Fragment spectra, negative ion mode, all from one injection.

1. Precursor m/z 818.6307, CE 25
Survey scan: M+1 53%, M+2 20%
281.2497 100 C18H33O2-
758.6102 46 C43H85NO7P- (C2H4O2 lost)
309.2802 13 C20H37O2-
494.3672 8
357.2811 5 C24H37O2-
Tentatively the lipid PC O-36:1 (C44H88NO7P, [M+HCOO]-). Confidence 0.61. Eluted at 12.7 min.

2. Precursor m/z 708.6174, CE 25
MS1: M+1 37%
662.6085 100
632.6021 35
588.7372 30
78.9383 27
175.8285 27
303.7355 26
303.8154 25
Best ion formula, uncertain: C43H82NO6-. Eluted at 12.7 min.

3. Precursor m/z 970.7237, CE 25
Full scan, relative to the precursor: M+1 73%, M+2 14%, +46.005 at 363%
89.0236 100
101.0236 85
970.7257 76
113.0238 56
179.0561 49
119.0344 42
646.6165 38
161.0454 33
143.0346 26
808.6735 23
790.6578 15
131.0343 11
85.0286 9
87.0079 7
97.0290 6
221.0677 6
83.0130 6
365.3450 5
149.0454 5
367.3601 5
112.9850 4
The ion is C54H100NO13-. Eluted at 12.8 min.

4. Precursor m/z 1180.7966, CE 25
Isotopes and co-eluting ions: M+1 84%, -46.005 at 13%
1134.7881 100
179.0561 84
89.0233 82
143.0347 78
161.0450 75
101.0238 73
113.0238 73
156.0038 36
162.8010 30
The ion is C61H114NO20-. Eluted at 12.9 min.

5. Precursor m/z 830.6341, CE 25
281.2495 100 C18H33O2-
770.6058 49
295.2654 40 C19H35O2-
771.6369 30
309.2824 27
323.2969 24 C21H39O2-
168.0430 13 C4H11NO4P-
217.1328 8
383.2970 6 C26H39O2-
509.2568 4
Likely the lipid PE O-40:2 (C45H88NO7P, [M+HCOO]-). This ion alone may not settle the call. Confidence 0.73. Eluted at 12.7 min.

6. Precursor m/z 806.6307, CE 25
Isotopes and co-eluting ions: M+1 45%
255.2339 100 C16H31O2-
746.6100 47 C42H85NO7P- (C2H4O2 lost)
269.2499 24 C17H33O2-
329.2506 21 C22H33O2-
281.2500 16 C18H33O2-
282.2528 12
241.2162 8
283.2580 7
301.8997 6
361.3147 5
508.3779 5 C26H55NO6P-
235.8197 5
257.2402 4
Tentatively the lipid PC O-35:0 (C43H88NO7P, [M+HCOO]-). A better scan would help confirm this. Confidence 0.54. Eluted at 12.9 min.

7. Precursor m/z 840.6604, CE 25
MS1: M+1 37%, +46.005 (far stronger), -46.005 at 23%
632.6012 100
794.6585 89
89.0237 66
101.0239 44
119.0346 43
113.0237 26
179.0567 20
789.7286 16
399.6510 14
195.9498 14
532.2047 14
The ion is C48H90NO10-. Eluted at 12.7 min.

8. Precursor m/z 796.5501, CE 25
281.2494 100 C18H33O2-
168.0428 52
728.5655 32
333.2803 19 C22H37O2-
78.9582 18
305.2507 12
309.2815 11 C20H37O2-
464.3176 9 C23H47NO6P-
283.2652 8 C18H35O2-
323.2947 4 C19H40NaO2-
279.2335 4 C18H31O2-
Likely the lipid PE O-36:2 (C41H80NO7P, [M-H+HCOONa]-). This ion alone may not settle the call. Confidence 0.90. Eluted at 12.7 min.

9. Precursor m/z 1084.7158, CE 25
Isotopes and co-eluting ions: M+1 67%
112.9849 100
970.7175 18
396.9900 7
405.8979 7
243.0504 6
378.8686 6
Best ion formula, uncertain: C56H103NNaO17-. This ion alone may not settle the call. Eluted at 12.7 min.

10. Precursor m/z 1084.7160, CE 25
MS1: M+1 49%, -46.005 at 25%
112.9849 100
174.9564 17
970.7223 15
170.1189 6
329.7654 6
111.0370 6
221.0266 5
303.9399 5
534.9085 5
Best ion formula, uncertain: C56H103NNaO17-. This ion alone may not settle the call. Eluted at 12.8 min.

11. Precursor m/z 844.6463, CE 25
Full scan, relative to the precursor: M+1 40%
335.2968 100 C22H39O2-
784.6299 79
279.2344 38 C18H31O2-
339.3281 18 C22H43O2-
307.2664 17
281.2497 16 C18H33O2-
152.9957 14 C3H6O5P-
757.5749 13
475.3214 10 C25H48O6P-
78.9583 9
466.3332 9 C23H49NO6P-
301.9460 5
335.3409 5
448.3214 5 C23H47NO5P-
Tentatively the lipid PC O-38:2 (C46H90NO7P, [M+HCOO]-). Confidence 0.60. Eluted at 12.7 min.

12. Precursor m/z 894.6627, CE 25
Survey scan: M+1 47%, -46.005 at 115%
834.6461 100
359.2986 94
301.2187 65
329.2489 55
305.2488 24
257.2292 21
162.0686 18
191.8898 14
The ion is C51H93NO9P-. A better scan would help confirm this. Eluted at 12.8 min.

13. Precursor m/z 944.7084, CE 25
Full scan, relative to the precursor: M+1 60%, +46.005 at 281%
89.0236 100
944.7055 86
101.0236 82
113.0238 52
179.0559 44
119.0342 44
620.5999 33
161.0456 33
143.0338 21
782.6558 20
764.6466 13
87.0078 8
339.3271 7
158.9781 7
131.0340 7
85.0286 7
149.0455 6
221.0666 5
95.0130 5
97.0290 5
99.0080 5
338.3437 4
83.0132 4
The ion is C52H98NO13-. Eluted at 12.8 min.

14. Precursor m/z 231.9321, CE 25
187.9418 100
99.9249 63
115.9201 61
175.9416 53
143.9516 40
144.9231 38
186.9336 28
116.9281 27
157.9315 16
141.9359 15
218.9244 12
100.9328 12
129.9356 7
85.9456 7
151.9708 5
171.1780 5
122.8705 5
Reads as inorganic or metal-containing ion. Confidence 0.80. Eluted at 12.9 min.

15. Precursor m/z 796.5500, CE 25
305.2497 100 C20H33O2-
281.2495 89 C18H33O2-
311.2965 37 C20H39O2-
728.5652 29
309.2810 15 C20H37O2-
168.0429 11
321.2818 6 C21H37O2-
335.2974 5 C22H39O2-
301.9550 5
333.2825 5
78.9581 5
140.0115 5
464.3174 5 C23H47NO6P-
Best ion formula, uncertain: C42H80NNaO9P-. This ion alone may not settle the call. Confidence 0.75. The spectrum may be mixed. Eluted at 12.9 min.

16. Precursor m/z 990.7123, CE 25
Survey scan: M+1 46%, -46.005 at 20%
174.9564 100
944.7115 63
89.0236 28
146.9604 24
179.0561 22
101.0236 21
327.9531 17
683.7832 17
The ion is C53H100NO15-. Eluted at 12.9 min.

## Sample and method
Source: Homo sapiens
Instrument: ABI Sciex 6600 TripleTOF
Study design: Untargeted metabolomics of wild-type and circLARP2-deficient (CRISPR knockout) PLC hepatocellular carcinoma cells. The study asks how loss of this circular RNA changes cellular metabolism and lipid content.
Sample: material: Cultured cells; genotype: wild type; strain: PLC/PRF/5 (PLC) hepatocellular carcinoma cell line; chromatography: HILIC; ACQUITY UPLC BEH Amide (100 x 2.1mm,1.7um)
Project: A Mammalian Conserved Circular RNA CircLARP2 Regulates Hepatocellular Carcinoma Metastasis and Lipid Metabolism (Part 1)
